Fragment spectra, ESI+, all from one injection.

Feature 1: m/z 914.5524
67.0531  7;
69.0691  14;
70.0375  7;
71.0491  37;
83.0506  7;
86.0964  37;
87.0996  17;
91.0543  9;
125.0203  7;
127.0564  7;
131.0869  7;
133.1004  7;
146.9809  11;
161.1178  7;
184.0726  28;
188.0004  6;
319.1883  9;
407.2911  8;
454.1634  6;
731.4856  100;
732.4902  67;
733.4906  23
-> Small ions: 133.1004 C10H13+, 91.0543 C7H7+, 86.0964 C5H12N+, 71.0491 C4H7O+, 69.0691 C5H9+, 67.0531 C5H7+. No confident formula. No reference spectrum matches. Observed at 6.5 min.

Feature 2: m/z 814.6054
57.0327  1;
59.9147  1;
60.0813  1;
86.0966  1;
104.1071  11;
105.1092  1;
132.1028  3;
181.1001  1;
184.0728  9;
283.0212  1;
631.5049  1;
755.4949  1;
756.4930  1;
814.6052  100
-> Small ions: 104.1071 C5H14NO+, 86.0966 C5H12N+, 60.0813 C3H10N+, 57.0327 C3H5O+. Possible markers: 104.1071 (choline). No confident formula. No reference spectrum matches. Observed at 6.8 min.

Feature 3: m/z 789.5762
86.0972  3;
184.0732  100;
185.0774  7;
186.0768  2;
532.5087  4 (C35H66NO2+);
789.5746  38 (C42H82N2O9P+ (precursor))
-> Ion formula probably C42H82N2O9P+. (p = 0.82). Observed at 7.0 min.

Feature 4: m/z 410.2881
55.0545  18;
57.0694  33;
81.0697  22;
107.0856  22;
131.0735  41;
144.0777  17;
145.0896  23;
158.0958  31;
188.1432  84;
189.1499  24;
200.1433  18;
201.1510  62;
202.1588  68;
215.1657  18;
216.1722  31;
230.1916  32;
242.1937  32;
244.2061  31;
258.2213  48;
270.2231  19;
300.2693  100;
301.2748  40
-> Small ions: 158.0958 C11H12N+, 107.0856 C8H11+, 81.0697 C6H9+, 57.0694 C4H9+, 55.0545 C4H7+. Formula candidates: C27H40NS+, score 0.11. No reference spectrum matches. Observed at 6.1 min.

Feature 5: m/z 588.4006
58.0653  2;
73.0285  2;
73.0666  3;
86.0962  3;
104.1068  100 (C5H14NO+);
105.1092  5;
111.1150  2;
127.0710  3;
146.9816  4;
176.9915  3;
184.0726  12;
187.0964  3;
199.0965  2;
222.1434  3;
270.2757  3;
328.2796  3;
529.3273  50 (C26H51NaO7P+ (C3H9N lost));
530.3290  28;
531.3348  5;
531.3718  3;
588.4002  62 (C29H60NNaO7P+ (precursor))
-> A weak lead: LPC 21:0, C29H60NO7P, [M+Na]+. (p = 0.65). Observed at 6.6 min.

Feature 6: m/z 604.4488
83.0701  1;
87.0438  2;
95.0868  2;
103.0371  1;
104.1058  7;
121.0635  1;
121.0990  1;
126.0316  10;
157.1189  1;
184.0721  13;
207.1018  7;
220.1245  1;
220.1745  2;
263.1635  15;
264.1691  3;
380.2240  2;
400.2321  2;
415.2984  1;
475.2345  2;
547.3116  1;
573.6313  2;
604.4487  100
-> Small ions: 104.1058 C5H14NO+, 87.0438 C4H7O2+. Possible markers: 104.1058 (choline). No confident formula. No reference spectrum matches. Observed at 6.2 min.

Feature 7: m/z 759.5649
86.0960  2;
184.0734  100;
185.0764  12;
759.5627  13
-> Formula candidates: C41H80N2O8P+, score 0.41. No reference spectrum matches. Observed at 7.4 min.

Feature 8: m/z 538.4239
57.0330  2;
57.0698  6 (C4H9+);
58.0649  2;
60.0807  21 (C3H10N+);
86.0963  43 (C5H12N+);
87.0991  4;
104.1068  100 (C5H14NO+);
105.1115  4;
124.9994  22 (C2H6O4P+);
166.0622  7 (C5H13NO3P+);
184.0729  34
-> Ion C28H61NO6P+, likely [M+H]+ of C28H60NO6P; structure open. Likely class: Glycerophospholipids. (p = 0.88). Observed at 6.5 min.

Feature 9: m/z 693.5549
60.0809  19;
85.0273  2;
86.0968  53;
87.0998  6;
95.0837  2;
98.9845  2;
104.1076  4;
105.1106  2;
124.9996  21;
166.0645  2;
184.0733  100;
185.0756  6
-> Formula candidates: C37H78N2O7P+, score 0.58. Top candidate: [M+H]+ of C37H77N2O7P. If C37H78N2O7P+: assigned ions: 124.9996 C2H6O4P+, 86.0968 C5H12N+, 60.0809 C3H10N+. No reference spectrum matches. Observed at 6.3 min.

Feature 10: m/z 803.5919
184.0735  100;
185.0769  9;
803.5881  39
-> Ion formula probably C43H84N2O9P+. Observed at 7.6 min.

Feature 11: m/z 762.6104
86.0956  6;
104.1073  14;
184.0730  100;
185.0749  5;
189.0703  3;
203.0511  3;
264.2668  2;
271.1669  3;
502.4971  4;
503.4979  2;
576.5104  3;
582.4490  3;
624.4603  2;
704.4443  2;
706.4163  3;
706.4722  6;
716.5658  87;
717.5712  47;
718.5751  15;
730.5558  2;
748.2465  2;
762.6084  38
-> Precursor loses C2H6O to 716.5658. Small ions: 104.1073 C5H14NO+, 86.0956 C5H12N+. No confident formula. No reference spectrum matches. Observed at 7.2 min.

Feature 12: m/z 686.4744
57.0338  13 (C3H5O+);
57.0700  31 (C4H9+);
60.0808  9 (C3H10N+);
69.0704  5 (C5H9+);
71.0853  28 (C5H11+);
85.1011  21 (C6H13+);
86.0969  46 (C5H12N+);
91.0544  5 (C7H7+);
104.1061  7 (C5H14NO+);
107.0854  7 (C8H11+);
146.9812  52 (C2H5NaO4P+);
147.9828  6;
184.0729  52;
221.1394  5;
240.1024  5 (C15H14NO2+);
332.1116  5;
503.4057  100;
504.4100  30;
505.4137  17;
506.4218  7;
627.3993  15 (C32H61NaO8P+ (C3H9N lost));
628.4038  5
-> Ion C35H70NNaO8P+, likely [M+Na]+ of C35H70NO8P; structure open. Likely class: Glycerophospholipids. A better scan would help confirm this. (p = 0.74). Observed at 6.6 min.

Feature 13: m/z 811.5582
58.0649  1;
86.0960  7 (C5H12N+);
89.0577  1;
96.0894  1;
184.0733  43;
283.0198  2;
419.2832  2;
536.2468  2;
553.5334  1;
628.4885  22;
629.4925  9;
630.4442  1;
630.4868  2;
632.4218  2;
745.5394  1;
752.3875  1;
752.4824  42 (C39H72NNaO9P+ (C3H9N lost));
753.4849  24 (C39H73NNaO9P+•);
754.4860  6;
755.4827  2;
778.5337  1;
811.5565  100 (C42H81N2NaO9P+ (precursor))
-> Ion formula probably C42H81N2NaO9P+. (p = 0.61). Observed at 7.0 min.

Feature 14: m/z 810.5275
86.0959  10 (C5H12N+);
104.1053  3;
184.0728  54;
185.0783  6;
207.9939  2;
407.1642  2;
495.2246  2;
627.4566  20;
628.4671  4;
667.4755  2;
725.5422  1;
751.4505  49 (C39H69NaO10P+ (C3H9N lost));
752.4554  21;
753.4680  4;
754.4568  3 (C38H70NNaO10P+ (C4H8 lost));
767.4431  1;
792.5369  3;
792.5797  2;
794.5545  3;
795.5625  2;
796.5404  2;
810.5256  100 (C42H78NNaO10P+ (precursor))
-> Ion formula probably C42H78NNaO10P+. This ion alone may not settle the call. (p = 0.53). Observed at 7.6 min.

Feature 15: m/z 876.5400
86.0964  2;
105.1105  2;
132.0991  3;
168.0786  3 (C5H15NO3P+);
184.0730  84;
185.0760  6;
726.9664  2;
794.4400  2;
817.4897  3;
818.4624  2;
821.4933  3;
821.5438  2;
876.5396  100 (C48H79NO11P+ (precursor))
-> Ion C48H79NO11P+, likely [M+H]+ of C48H78NO11P; structure open. Likely class: Glycerophospholipids. (p = 0.75). Observed at 6.6 min.

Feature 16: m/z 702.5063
71.0859  3 (C5H11+);
86.0964  10 (C5H12N+);
97.0664  2;
99.1163  2 (C7H15+);
104.1066  2 (C5H14NO+);
124.9989  2 (C2H6O4P+);
146.9803  2;
151.1112  1 (C10H15O+);
174.1340  2;
184.0735  16;
219.1241  1;
221.1498  3;
439.2408  1;
497.4532  2 (C31H61O4+);
519.4383  10 (C33H59O4+);
520.4440  2;
602.4128  1 (C32H61NO7P+);
603.4073  1;
643.4302  33 (C35H64O8P+ (C3H9N lost));
644.4346  13;
645.4307  3;
702.5051  100 (C38H73NO8P+ (precursor))
-> Probably PC 30:2, C38H72NO8P, as [M+H]+. (p = 0.89). Observed at 6.4 min.

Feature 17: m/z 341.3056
55.0545  4 (C4H7+);
57.0340  25 (C3H5O+);
57.0698  100 (C4H9+);
58.0728  9;
67.0536  12 (C5H7+);
69.0694  11 (C5H9+);
71.0860  38 (C5H11+);
72.0889  6;
81.0693  49 (C6H9+);
83.0838  7;
85.1003  38 (C6H13+);
86.1021  6;
97.1014  12 (C7H13+);
109.1003  7 (C8H13+);
124.9999  10;
137.1333  5;
153.1264  8 (C10H17O+);
162.9387  7;
186.0758  10;
186.1392  11;
267.2691  8;
341.3057  22 (C21H41O3+ (precursor))
-> Probably MG 18:0, C21H42O4, as [M+H-H2O]+. (p = 0.78). Observed at 7.8 min.

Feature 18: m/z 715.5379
57.0697  21 (C4H9+);
60.0811  17 (C3H10N+);
71.0739  10;
71.0839  6;
74.0611  5;
81.0682  7;
85.0282  6 (C4H5O2+);
85.0999  6;
86.0965  100 (C5H12N+);
87.0986  5;
97.1012  5 (C7H13+);
104.1068  25 (C5H14NO+);
124.9991  9 (C2H6O4P+);
146.9818  56;
184.0728  64;
240.1954  12 (C14H26NO2+);
258.2052  5 (C14H28NO3+);
311.1639  9 (C20H23O3+);
510.4879  12 (C32H64NO3+);
511.4869  6 (C36H63O+);
532.4678  6;
533.4718  8 (C38H61O+)
-> Ion formula probably C39H76N2O7P+. A better scan would help confirm this. (p = 0.68). Observed at 6.3 min.

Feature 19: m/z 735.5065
56.0496  7 (C3H6N+);
57.0700  3;
60.0811  5 (C3H10N+);
66.0316  4 (C2H5NNa+);
69.0692  4;
71.0494  3;
71.0723  5;
79.0538  14 (C6H7+);
81.0694  10 (C6H9+);
86.0960  100 (C5H12N+);
87.0991  10;
93.0694  17 (C7H9+);
98.9826  4;
104.1055  9;
107.0856  8 (C8H11+);
121.0998  4;
124.9998  21;
146.9826  18;
166.0633  4;
184.0734  70;
185.0782  4;
305.2638  3
-> A weak lead: SM 34:4;O3, C39H73N2O7P, [M+Na]+. (p = 0.69). Observed at 7.4 min.

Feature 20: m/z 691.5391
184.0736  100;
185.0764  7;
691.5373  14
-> Probably SM 32:1;O3, C37H75N2O7P, as [M+H]+. (p = 0.72). Observed at 6.7 min.

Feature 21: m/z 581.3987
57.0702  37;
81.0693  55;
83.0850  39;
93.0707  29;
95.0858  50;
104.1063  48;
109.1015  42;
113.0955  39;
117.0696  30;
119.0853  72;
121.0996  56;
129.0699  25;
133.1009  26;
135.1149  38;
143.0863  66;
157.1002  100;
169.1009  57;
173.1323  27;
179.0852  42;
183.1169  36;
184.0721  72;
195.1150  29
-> Small ions: 173.1323 C13H17+, 169.1009 C13H13+, 157.1002 C12H13+, 133.1009 C10H13+, 129.0699 C10H9+, 119.0853 C9H11+, 117.0696 C9H9+, 109.1015 C8H13+, 104.1063 C5H14NO+, 95.0858 C7H11+, 83.0850 C6H11+, 81.0693 C6H9+, 57.0702 C4H9+. Possible markers: 104.1063 (choline). No confident formula. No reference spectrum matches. Observed at 7.6 min.

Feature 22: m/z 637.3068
57.0700  4 (C4H9+);
147.1161  2;
184.0731  3;
337.0237  5;
393.0855  6 (C15H23O8P2+);
469.1211  3;
525.1807  16 (C25H35O8P2+);
526.1838  6;
581.2428  98 (C29H43O8P2+ (C4H8 lost));
582.2457  32;
583.2480  9;
637.3064  100 (C33H51O8P2+ (precursor))
-> Ion C33H51O8P2+, likely [M+H]+ of C33H50O8P2; structure open. A better scan would help confirm this. (p = 0.72). Observed at 7.0 min.
Chance of each structure for C33H50O8P2 [M+H]+: 0.35 CC(C)(C)c1ccc(OP2(=O)OCC3(CO2)COP(=O)(Oc2ccc(C(C)(C)C)cc2C(C)(C)C)OC3)c(C(C)(C)C)c1 | 0.65 none of these

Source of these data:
Organism: Tunicata
Acquired on: 6545 Q-TOF LC/MS
Preparation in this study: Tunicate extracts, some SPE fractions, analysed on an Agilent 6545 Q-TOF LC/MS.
Method: Agilent 6545 Q-TOF LC/MS
Material: tunicate
Study: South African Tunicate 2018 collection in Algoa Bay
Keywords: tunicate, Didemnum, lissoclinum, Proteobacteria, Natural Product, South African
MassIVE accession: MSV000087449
